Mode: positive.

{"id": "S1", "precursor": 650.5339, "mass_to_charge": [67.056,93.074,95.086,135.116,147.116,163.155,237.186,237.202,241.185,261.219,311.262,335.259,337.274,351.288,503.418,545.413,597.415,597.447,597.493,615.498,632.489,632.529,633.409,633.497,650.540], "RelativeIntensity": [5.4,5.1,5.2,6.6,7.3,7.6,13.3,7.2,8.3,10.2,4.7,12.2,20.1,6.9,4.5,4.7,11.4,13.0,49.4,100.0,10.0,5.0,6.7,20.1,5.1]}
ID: Mass differences fit H2O + NH3 to 615.498. Fragments with one fitting formula: 163.155 C6H19N4O+, 95.086 C7H11+, 67.056 C5H7+. Candidate ion formulas, none certain: C39H72NO6+ 0.42. It comes off at 595 s.

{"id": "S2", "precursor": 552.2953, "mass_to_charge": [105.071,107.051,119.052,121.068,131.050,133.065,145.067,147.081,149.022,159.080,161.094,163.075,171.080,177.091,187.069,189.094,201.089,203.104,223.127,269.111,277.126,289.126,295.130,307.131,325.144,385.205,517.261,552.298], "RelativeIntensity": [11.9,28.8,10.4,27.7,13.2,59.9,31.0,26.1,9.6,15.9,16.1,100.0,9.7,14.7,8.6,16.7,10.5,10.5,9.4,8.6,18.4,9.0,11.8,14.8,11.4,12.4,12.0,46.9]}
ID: Mass differences fit H2O + NH3 to 517.261. Ion formula probably C32H42NO7+. (p = 0.80). It comes off at 597 s.

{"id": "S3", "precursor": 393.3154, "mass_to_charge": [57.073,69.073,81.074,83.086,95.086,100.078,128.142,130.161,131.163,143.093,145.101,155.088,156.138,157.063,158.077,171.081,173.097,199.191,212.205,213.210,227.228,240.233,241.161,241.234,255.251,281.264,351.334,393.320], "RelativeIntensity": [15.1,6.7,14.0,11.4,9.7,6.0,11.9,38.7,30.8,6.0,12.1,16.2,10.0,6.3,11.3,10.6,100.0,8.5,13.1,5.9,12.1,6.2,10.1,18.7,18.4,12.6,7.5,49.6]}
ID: Ion formula C28H41O+; adduct and structure open. A better scan would help confirm this. It comes off at 598 s.

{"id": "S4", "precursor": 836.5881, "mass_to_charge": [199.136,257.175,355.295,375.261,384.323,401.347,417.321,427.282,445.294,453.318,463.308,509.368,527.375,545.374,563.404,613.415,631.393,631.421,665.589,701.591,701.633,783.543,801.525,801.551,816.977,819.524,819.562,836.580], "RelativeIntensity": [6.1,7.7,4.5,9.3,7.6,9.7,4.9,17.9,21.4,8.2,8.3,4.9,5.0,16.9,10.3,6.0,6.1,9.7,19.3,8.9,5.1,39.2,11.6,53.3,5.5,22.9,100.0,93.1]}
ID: Mass differences fit NH3 to 819.562, H2O + NH3 to 801.551. C47H82NO11+; most likely C47H78O11 as [M+NH4]+. No structure assigned. A better scan would help confirm this. (p = 0.77). It comes off at 599 s.

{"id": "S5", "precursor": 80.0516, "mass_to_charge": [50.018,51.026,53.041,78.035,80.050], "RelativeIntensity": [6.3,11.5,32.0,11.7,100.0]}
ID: Mass differences fit HCN to 53.041. Ion formula C5H6N+; adduct and structure open. It comes off at 599 s.

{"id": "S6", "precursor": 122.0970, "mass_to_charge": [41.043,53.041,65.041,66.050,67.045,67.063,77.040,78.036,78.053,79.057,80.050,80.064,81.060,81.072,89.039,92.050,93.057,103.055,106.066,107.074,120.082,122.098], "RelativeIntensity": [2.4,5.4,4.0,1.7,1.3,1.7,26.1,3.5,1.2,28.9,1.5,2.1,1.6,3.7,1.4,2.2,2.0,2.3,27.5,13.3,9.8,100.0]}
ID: Mass differences fit C2H7N to 77.040. Fragments with one fitting formula: 92.050 C6H6N+, 80.050 C5H6N+. It comes off at 599 s.

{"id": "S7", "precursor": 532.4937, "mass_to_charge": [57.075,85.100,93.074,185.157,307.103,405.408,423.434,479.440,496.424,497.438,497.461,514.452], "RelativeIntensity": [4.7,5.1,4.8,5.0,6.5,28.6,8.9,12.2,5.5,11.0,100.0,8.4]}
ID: Mass differences fit H2O + NH3 to 497.461. Peaks explained: 497.461 C31H61O4+, 405.408 C28H53O+, 85.100 C6H13+. Tentatively the lipid MG 28:0;O (C31H62O5, [M+NH4]+). (p = 0.51). It comes off at 600 s.

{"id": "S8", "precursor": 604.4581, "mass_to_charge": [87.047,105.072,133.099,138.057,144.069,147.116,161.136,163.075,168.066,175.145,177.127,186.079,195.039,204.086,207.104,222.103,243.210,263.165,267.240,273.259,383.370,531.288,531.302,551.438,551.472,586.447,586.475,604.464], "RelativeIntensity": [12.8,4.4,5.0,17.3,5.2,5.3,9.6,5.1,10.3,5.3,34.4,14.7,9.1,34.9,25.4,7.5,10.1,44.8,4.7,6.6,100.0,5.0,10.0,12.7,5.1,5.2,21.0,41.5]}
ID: C36H62NO6+; most likely C36H61NO6 as [M+H]+. No structure assigned. (p = 0.74). It comes off at 600 s.
Possible structures for C36H61NO6 [M+H]+ (probability): CC(=O)NC1C(OC2CCC3(C)C(=CCC4C3CCC3(C)C(C(C)CCC(C)C(C)C)CCC43)C2)OC(CO)C(O)C1O 0.34; none of these 0.66

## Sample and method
Source given for the study: unidentified soil organisms
Acquired on: TripleTOF 5600
Sample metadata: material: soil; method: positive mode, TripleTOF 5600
Data set: Nitrogen deposition soil samples
